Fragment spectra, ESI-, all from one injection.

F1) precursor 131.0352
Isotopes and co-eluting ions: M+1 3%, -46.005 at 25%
131.0357;26 precursor / 108.5008;8 / 87.0453;100 C4H7O2- / 80.4788;8 / 56.3040;7
Result: Composition C5H7O4-; not identified further. This scan alone may not settle the call. Estimated probability 0.98. RT 10.8 min. Energy setting: 77.

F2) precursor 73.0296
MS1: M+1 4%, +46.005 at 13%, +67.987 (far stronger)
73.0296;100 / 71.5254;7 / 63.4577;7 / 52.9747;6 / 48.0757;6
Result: Composition C3H5O2-; not identified further. This scan alone may not settle the call. RT 10.7 min. Energy setting: 77.

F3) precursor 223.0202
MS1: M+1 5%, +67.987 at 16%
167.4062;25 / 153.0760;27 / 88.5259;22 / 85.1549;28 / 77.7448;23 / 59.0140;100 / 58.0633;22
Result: Probably not a sample metabolite as such: salt cluster ion, C6H9O6Na2-. This scan alone may not settle the call. Estimated probability 0.95. RT 10.7 min. Energy setting: 77.

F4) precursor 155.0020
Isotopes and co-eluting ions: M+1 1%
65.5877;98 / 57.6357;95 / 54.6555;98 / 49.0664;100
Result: Tentative composition C3H7O5S-. This scan alone may not settle the call. RT 10.7 min. Energy setting: 77.

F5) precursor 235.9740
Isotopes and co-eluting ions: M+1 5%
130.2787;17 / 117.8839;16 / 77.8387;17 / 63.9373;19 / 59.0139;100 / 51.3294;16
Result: Reads as inorganic or metal-containing ion. This scan alone may not settle the call. Estimated probability 0.78. RT 10.7 min. Energy setting: 77.

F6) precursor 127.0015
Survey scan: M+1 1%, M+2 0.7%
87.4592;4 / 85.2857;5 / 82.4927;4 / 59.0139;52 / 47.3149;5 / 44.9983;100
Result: Probably not a sample metabolite as such: salt cluster ion, C3H4O4Na-. Estimated probability 0.97. RT 10.7 min. Energy setting: 77.

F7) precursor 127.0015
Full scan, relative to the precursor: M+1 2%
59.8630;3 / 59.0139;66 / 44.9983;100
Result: Probably not a sample metabolite as such: salt cluster ion, C3H4O4Na-. Estimated probability 0.97. RT 10.7 min. Energy setting: 77.

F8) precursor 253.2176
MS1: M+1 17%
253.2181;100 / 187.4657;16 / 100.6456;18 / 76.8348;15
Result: Composition C16H29O2-; not identified further. This scan alone may not settle the call. RT 10.8 min. Energy setting: 77.

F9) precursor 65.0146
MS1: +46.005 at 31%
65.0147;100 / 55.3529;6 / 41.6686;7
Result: Tentative composition C3HN2-. This scan alone may not settle the call. RT 10.7 min. Energy setting: 77.

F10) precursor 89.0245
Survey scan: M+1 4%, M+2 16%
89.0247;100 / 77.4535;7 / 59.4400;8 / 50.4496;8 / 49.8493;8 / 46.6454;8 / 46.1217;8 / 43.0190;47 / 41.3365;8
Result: Composition C3H5O3-; not identified further. This scan alone may not settle the call. RT 10.7 min. Energy setting: 77.

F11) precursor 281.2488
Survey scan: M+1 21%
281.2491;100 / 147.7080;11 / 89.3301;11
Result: Composition C18H33O2-; not identified further. This scan alone may not settle the call. RT 10.7 min. Energy setting: 77.

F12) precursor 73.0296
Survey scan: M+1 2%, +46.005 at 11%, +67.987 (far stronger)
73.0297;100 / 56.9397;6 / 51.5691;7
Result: Composition C3H5O2-; not identified further. This scan alone may not settle the call. RT 10.7 min. Energy setting: 77.

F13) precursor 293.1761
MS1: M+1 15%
236.1055;64 C13H16O4-• / 221.1545;100 C14H21O2- / 220.1472;56 C14H20O2-• / 78.5833;14 / 67.3746;10 / 60.2127;10 / 57.4043;10 / 50.5577;10
Result: C17H25O4-; most likely C17H26O4 as [M-H]-. No structure assigned. Estimated probability 0.98. RT 10.6 min. Energy setting: 77.
Structure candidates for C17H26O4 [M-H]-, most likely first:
- CC(C)(C)C1=CC(O)(CCC(=O)O)C=C(C(C)(C)C)C1=O, p=36%
- CCOC(=O)C1=CC(O)(C(C)(C)C)C(=O)C(C(C)(C)C)=C1, p=4%
- (3,5-ditert-butyl-4-hydroxyphenyl) 3-hydroxypropanoate, CC(C)(C)c1cc(OC(=O)CCO)cc(C(C)(C)C)c1O, p=4%
- none of these, p=56%

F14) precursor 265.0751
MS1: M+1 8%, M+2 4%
175.0978;17 C8H15O4- / 174.6978;16 / 170.3852;20 / 144.1595;17 / 143.2408;18 / 59.0139;100 C2H3O2-
Result: Tentative composition C10H17O6S-. This scan alone may not settle the call. Estimated probability 0.87. RT 10.7 min. Energy setting: 77.

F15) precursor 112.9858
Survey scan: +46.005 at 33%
104.5841;12 / 68.9959;100 CF3- / 49.2961;11 / 46.7945;11 / 44.9983;15
Result: [M-H]- of C2HF3O2; a weak lead is Trifluoroacetic acid, O=C(O)C(F)(F)F or something close to it. Likely class: Carboxylic acids and derivatives. Estimated probability 0.52. RT 10.7 min. Energy setting: 77.
Structure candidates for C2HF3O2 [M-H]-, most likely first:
- Trifluoroacetic acid, O=C(O)C(F)(F)F, p=49%
- none of these, p=51%

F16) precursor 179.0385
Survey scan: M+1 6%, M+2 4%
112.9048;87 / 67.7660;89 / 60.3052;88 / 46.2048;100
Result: Tentative composition C6H11O4S-. This scan alone may not settle the call. Some main peaks are unassigned, so the spectrum may be mixed. RT 10.6 min. Energy setting: 77.

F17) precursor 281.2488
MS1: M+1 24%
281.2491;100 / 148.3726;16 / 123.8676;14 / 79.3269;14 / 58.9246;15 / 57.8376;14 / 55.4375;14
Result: Tentative composition C18H33O2-. This scan alone may not settle the call. RT 10.7 min. Energy setting: 77.

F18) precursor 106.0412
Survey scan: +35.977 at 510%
106.0413;100 precursor / 65.0148;39 C3HN2- / 59.9966;43 / 41.0145;43
Result: C5H4N3-; most likely C5H5N3 as [M-H]-. No structure assigned. Estimated probability 0.94. RT 10.6 min. Energy setting: 77.

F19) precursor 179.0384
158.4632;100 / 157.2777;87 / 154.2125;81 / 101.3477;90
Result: Tentative composition C6H11O4S-. This scan alone may not settle the call. Some main peaks are unassigned, so the spectrum may be mixed. RT 10.8 min. Energy setting: 77.

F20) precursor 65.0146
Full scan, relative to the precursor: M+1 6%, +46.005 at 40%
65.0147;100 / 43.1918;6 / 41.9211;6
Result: Composition C3HN2-; not identified further. This scan alone may not settle the call. RT 10.7 min. Energy setting: 77.

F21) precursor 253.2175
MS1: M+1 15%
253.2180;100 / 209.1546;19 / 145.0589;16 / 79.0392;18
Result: A weak lead: FA 16:1, C16H30O2, [M-H]-. RT 10.6 min. Energy setting: 77.

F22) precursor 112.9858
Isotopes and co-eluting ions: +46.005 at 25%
68.9958;100 CF3- / 66.3063;14 / 61.2584;14
Result: C2F3O2-; most likely C2HF3O2 as [M-H]-. No structure assigned. This scan alone may not settle the call. Estimated probability 0.89. RT 10.7 min. Energy setting: 77.
Structure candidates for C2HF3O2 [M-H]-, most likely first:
- Trifluoroacetic acid, O=C(O)C(F)(F)F, p=43%
- 2,2-difluoro-2-hydroxyacetyl fluoride, O=C(F)C(O)(F)F, p=8%
- 3,3,4-trifluorodioxetane, FC1OOC1(F)F, p=4%
- none of these, p=45%

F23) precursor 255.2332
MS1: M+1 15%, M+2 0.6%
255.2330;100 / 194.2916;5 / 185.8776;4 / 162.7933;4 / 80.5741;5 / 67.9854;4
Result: Composition C16H31O2-; not identified further. This scan alone may not settle the call. RT 10.7 min. Energy setting: 77.

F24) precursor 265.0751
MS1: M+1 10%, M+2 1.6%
191.7238;24 / 96.9600;28 HO4S- / 64.3965;23 / 59.0140;100 C2H3O2- / 56.0282;21 / 51.3739;24
Result: C10H17O6S-; most likely C10H18O6S as [M-H]-. No structure assigned. This scan alone may not settle the call. Estimated probability 0.73. RT 10.7 min. Energy setting: 77.

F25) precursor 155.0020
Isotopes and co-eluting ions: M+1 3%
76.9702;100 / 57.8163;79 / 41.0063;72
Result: Tentative composition C3H7O5S-. This scan alone may not settle the call. RT 10.6 min. Energy setting: 77.

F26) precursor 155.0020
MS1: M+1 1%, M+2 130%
151.9929;71 / 76.9700;100 CHO2S- / 45.0350;66 C2H5O-
Result: Tentative composition C3H7O5S-. Estimated probability 0.89. RT 10.8 min. Energy setting: 77.
Structure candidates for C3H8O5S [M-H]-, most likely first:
- methyl 2,2-dihydroxyethanesulfonate, COS(=O)(=O)CC(O)O, p=8%
- 2-hydroxypropan-2-yl hydrogen sulfate, CC(C)(O)OS(=O)(=O)O, p=4%
- 2,3-dihydroxypropyl hydrogen sulfite, O=S(O)OCC(O)CO, p=3%
- none of these, p=85%

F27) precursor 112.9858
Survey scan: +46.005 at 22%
109.8978;12 / 100.0165;13 / 88.8997;15 / 72.8980;13 / 68.9959;100 CF3- / 44.9981;14
Result: [M-H]- of C2HF3O2; best candidate, uncertain: Trifluoroacetic acid, O=C(O)C(F)(F)F. Likely class: Carboxylic acids and derivatives. Estimated probability 0.53. RT 10.6 min. Energy setting: 77.
Structure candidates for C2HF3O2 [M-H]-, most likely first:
- Trifluoroacetic acid, O=C(O)C(F)(F)F, p=53%
- none of these, p=47%

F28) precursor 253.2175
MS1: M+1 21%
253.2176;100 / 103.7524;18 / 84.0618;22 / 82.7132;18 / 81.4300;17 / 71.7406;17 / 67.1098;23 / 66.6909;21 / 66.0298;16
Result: Composition C16H29O2-; not identified further. This scan alone may not settle the call. Some main peaks are unassigned, so the spectrum may be mixed. RT 10.7 min. Energy setting: 77.

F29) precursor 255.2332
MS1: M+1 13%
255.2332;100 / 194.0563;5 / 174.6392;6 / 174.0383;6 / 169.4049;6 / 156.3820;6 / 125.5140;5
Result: Tentative composition C16H31O2-. This scan alone may not settle the call. RT 10.6 min. Energy setting: 77.

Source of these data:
Organism or sample type: Escherichia coli
Instrument: Thermo Orbitrap Exploris 240
Preparation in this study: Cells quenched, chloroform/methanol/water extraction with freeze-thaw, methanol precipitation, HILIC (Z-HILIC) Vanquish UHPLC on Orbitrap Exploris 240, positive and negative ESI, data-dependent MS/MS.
This injection: time: 0 h; dose: 4x MIC; strain: clinical isolate; material: bacterial cell pellet
Dataset: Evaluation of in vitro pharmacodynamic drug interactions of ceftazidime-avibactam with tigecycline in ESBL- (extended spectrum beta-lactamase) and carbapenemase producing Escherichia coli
